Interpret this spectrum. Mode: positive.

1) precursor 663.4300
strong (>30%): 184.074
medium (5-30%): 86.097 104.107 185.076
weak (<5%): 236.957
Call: By mass alone: 104.107 C5H14NO+, 86.097 C5H12N+. Possible markers: 104.107 (choline). Retention 430 s.

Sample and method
Organism or sample type: Mus musculus
Acquired on: Q Exactive
Study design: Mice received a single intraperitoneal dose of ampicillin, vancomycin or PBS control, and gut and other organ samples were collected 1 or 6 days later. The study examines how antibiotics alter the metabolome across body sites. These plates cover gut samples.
Material: colon
Method: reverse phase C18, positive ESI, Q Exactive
Extract: methanol-water (1:1)
Study: ABX 3D Mouse Plates 1-16
